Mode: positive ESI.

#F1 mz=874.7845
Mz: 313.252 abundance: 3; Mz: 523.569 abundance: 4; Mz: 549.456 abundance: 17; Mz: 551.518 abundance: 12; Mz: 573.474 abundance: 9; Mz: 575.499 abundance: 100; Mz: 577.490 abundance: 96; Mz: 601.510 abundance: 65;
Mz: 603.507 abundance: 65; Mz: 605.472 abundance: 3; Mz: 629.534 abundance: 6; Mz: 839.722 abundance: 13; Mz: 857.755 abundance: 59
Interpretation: Composition C55H104NO6+; not identified further. RT = 1661 s

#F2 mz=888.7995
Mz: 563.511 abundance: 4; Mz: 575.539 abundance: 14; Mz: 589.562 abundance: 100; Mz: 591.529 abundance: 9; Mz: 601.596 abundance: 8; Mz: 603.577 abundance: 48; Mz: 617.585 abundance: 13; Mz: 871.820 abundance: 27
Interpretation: Composition C56H106NO6+; not identified further. This scan alone may not settle the call. RT = 1663 s

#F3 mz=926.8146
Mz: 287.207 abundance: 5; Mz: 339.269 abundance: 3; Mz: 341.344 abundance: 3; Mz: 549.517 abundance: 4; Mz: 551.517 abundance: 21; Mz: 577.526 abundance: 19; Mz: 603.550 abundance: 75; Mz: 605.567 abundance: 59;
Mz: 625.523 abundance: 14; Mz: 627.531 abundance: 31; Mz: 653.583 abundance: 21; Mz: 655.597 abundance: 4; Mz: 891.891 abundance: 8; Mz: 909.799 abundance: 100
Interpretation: Assigned ions: 605.567 C43H73O+, 551.517 C39H67O+. Composition C59H108NO6+; not identified further. RT = 1674 s

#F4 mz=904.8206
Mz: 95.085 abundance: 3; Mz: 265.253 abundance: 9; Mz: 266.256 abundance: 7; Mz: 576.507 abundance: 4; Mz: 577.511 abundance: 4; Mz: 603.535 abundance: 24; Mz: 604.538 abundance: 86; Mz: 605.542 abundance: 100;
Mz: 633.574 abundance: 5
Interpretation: Composition C57H108NO6+; not identified further. The selected precursor is its M+2 isotope peak. RT = 1674 s

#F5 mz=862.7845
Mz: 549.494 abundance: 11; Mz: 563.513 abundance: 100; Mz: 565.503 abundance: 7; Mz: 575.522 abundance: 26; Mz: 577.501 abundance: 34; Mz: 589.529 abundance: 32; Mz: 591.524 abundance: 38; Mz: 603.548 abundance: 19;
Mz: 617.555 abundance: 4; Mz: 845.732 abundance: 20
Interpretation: Composition C54H104NO6+; not identified further. RT = 1661 s

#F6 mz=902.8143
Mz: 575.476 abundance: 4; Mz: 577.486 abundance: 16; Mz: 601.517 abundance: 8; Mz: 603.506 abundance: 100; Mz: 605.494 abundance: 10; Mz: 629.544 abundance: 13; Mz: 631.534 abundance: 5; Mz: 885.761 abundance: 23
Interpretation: Composition C57H108NO6+; not identified further. This scan alone may not settle the call. Some main peaks are unassigned, so the spectrum may be mixed. RT = 1682 s

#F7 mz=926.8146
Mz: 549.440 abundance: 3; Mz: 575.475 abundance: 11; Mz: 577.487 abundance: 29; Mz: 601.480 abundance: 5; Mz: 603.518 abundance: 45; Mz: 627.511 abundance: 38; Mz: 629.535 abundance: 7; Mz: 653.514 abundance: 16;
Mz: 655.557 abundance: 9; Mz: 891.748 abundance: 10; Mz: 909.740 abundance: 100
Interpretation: Composition C59H108NO6+; not identified further. Some main peaks are unassigned, so the spectrum may be mixed. RT = 1665 s

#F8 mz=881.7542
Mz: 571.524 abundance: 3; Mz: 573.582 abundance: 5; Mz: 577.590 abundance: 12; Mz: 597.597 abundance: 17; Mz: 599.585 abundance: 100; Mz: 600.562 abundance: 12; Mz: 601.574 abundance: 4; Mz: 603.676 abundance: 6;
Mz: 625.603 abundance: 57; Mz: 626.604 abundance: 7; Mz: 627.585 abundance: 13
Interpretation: Composition C55H102NaO6+; not identified further. This scan alone may not settle the call. RT = 1682 s

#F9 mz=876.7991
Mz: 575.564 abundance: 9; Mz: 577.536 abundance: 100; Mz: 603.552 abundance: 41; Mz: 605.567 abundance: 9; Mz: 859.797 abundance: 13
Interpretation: Composition C55H106NO6+; not identified further. This scan alone may not settle the call. RT = 1680 s

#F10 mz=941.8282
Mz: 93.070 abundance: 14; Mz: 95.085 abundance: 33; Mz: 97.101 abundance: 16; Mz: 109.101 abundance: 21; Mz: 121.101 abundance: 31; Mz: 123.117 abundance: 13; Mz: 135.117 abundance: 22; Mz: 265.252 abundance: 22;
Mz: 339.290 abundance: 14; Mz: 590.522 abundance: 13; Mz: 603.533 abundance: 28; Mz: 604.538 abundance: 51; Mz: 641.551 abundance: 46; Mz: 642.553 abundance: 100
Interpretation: Best ion formula, uncertain: C59H109N2O6+. Another ion of the same compound would help confirm this. Estimated probability 0.90. RT = 1672 s

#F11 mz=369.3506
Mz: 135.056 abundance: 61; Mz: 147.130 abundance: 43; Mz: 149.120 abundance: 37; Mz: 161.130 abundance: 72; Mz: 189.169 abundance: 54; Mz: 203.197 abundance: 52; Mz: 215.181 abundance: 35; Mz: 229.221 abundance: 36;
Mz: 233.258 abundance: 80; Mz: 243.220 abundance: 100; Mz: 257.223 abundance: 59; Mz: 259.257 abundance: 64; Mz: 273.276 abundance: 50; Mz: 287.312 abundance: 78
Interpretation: Composition C27H45+; not identified further. This scan alone may not settle the call. Some main peaks are unassigned, so the spectrum may be mixed. RT = 1663 s

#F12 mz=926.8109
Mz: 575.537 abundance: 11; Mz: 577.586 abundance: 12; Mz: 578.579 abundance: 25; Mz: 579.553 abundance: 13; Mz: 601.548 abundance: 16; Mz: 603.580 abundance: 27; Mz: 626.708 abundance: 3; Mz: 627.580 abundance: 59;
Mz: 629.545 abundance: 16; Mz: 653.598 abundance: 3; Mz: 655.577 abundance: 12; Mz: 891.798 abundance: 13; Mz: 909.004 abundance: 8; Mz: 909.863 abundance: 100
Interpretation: Best ion formula, uncertain: C59H106NO6+. The selected precursor is its M+2 isotope peak. RT = 1656 s

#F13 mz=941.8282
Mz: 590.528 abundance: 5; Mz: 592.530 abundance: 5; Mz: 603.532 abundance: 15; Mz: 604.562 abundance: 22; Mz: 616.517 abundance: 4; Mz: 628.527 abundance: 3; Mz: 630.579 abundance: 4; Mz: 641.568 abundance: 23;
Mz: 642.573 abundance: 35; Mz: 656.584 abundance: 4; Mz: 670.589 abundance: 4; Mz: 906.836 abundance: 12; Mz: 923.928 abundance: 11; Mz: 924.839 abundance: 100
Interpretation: Best ion formula, uncertain: C59H109N2O6+. Another ion of the same compound would help confirm this. Some main peaks are unassigned, so the spectrum may be mixed. RT = 1672 s

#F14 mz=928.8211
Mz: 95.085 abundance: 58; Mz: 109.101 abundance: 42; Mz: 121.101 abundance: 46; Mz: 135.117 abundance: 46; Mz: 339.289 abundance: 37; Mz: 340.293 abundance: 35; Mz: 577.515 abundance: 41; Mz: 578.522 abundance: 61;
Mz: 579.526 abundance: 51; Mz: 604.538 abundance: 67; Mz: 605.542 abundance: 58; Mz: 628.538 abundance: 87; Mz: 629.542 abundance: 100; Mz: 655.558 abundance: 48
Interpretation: Best ion formula, uncertain: C59H108NO6+. The selected precursor is its M+2 isotope peak. RT = 1665 s

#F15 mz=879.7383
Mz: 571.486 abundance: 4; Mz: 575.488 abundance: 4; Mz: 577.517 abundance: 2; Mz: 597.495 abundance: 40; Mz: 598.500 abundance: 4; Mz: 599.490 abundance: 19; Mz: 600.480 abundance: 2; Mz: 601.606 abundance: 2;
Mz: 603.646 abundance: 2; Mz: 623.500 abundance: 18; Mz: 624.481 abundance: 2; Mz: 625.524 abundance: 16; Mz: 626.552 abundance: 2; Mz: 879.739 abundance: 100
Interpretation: Best ion formula, uncertain: C55H100NaO6+. The call may need more than this one scan. RT = 1657 s

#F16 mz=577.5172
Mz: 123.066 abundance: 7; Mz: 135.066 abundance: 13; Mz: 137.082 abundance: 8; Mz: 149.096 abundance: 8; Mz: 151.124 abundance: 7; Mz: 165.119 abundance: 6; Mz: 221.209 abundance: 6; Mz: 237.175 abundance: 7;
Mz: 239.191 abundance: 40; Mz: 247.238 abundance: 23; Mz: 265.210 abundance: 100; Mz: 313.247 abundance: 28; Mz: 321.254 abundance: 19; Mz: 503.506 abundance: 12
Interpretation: Best ion formula, uncertain: C37H69O4+. This scan alone may not settle the call. Some main peaks are unassigned, so the spectrum may be mixed. RT = 1678 s

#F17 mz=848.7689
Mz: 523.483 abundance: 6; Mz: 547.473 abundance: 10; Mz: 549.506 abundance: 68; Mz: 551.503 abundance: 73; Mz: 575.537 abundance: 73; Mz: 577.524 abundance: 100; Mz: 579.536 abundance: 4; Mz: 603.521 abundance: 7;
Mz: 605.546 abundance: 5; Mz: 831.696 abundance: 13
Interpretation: Peaks explained: 551.503 C35H67O4+, 547.473 C35H63O4+. Composition C53H102NO6+; not identified further. RT = 1663 s

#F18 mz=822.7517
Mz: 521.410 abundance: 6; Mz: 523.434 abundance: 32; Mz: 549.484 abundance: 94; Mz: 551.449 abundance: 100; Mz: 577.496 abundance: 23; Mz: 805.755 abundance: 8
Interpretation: Composition C51H100NO6+; not identified further. RT = 1659 s

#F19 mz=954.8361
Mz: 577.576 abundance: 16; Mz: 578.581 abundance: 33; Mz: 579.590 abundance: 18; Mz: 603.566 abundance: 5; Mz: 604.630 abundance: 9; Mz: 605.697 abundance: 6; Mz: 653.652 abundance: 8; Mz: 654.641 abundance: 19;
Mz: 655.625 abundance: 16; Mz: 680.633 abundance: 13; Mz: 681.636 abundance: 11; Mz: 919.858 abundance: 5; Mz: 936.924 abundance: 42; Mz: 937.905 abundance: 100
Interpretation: Best ion formula, uncertain: C61H110NO6+. The selected precursor is its M+2 isotope peak. RT = 1670 s

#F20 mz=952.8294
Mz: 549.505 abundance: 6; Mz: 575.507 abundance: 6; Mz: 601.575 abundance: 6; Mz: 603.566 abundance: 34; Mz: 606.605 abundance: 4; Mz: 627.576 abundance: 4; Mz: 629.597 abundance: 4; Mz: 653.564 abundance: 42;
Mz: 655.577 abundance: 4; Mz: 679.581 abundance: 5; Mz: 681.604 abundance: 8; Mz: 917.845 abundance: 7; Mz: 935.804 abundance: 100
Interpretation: Neutral losses: NH3 to 935.804. Best ion formula, uncertain: C61H110NO6+. RT = 1665 s

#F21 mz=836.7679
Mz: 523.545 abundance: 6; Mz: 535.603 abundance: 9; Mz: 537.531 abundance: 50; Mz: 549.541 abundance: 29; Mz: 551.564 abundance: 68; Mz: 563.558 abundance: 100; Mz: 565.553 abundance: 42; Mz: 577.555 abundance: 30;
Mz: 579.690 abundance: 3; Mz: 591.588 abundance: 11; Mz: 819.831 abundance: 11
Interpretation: Composition C52H102NO6+; not identified further. This scan alone may not settle the call. RT = 1670 s

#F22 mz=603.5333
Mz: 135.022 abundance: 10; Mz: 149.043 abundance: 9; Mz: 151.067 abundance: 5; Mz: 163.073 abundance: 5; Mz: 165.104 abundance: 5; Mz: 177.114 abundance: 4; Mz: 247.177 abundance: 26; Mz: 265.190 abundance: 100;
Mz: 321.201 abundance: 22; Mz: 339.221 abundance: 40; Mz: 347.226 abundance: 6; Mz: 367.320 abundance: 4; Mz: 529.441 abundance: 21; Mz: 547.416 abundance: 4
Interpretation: Best ion formula, uncertain: C39H71O4+. Some main peaks are unassigned, so the spectrum may be mixed. RT = 1681 s

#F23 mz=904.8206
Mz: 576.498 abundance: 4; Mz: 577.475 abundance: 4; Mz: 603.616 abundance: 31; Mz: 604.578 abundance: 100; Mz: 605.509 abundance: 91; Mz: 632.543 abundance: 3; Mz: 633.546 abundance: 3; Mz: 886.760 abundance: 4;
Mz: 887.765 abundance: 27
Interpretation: Best ion formula, uncertain: C57H108NO6+. The selected precursor is its M+2 isotope peak. RT = 1674 s

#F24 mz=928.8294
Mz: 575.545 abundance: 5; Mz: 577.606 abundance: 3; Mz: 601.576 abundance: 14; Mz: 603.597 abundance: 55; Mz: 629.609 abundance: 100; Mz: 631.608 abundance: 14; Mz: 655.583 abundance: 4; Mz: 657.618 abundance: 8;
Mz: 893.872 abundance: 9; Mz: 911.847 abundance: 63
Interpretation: Composition C59H110NO6+; not identified further. This scan alone may not settle the call. RT = 1680 s

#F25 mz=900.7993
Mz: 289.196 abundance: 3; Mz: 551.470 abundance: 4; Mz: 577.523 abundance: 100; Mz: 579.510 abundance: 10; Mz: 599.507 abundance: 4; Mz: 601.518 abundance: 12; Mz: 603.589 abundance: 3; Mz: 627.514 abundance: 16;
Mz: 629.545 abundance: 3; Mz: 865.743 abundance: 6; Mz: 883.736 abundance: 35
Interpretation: Composition C57H106NO6+; not identified further. RT = 1671 s

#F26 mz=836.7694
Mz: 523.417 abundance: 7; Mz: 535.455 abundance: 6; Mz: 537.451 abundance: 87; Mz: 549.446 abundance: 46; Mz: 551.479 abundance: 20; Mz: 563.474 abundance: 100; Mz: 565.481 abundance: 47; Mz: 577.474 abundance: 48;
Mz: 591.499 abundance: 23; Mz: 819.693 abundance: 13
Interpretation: Composition C52H102NO6+; not identified further. This scan alone may not settle the call. Some main peaks are unassigned, so the spectrum may be mixed. RT = 1661 s

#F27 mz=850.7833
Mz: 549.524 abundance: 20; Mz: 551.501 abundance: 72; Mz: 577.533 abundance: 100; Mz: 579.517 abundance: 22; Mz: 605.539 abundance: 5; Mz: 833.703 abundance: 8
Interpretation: Assigned ions: 551.501 C35H67O4+, 549.524 C36H69O3+. Best ion formula, uncertain: C53H104NO6+. RT = 1684 s

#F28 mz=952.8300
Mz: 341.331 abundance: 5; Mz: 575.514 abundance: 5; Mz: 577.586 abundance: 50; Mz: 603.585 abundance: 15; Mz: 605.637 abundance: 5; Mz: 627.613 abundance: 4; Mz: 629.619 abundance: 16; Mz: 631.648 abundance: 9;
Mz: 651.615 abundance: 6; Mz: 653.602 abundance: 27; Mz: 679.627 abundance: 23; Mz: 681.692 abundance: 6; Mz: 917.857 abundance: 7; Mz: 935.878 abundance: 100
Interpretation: Best ion formula, uncertain: C61H110NO6+. This scan alone may not settle the call. Some main peaks are unassigned, so the spectrum may be mixed. RT = 1674 s

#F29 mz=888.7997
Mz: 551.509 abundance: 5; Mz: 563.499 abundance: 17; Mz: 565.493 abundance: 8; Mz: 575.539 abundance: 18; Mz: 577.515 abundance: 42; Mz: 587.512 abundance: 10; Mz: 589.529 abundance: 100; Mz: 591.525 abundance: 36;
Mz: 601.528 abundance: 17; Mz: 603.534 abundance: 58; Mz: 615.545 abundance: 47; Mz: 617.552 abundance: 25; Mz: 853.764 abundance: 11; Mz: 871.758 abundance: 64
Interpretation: Neutral losses: H2O + NH3 to 853.764. Composition C56H106NO6+; not identified further. Class: Glycerolipids. This scan alone may not settle the call. Estimated probability 0.97. RT = 1672 s

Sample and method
Sample origin: Homo sapiens
Instrument: LTQ Orbitrap Velos
Sample metadata: method: positive ion mode lipidomics, LC-MS/MS; time: 24 h post infection; material: cultured cells (lipid extract); treatment: mock infection; strain: Huh7 cell line
Dataset: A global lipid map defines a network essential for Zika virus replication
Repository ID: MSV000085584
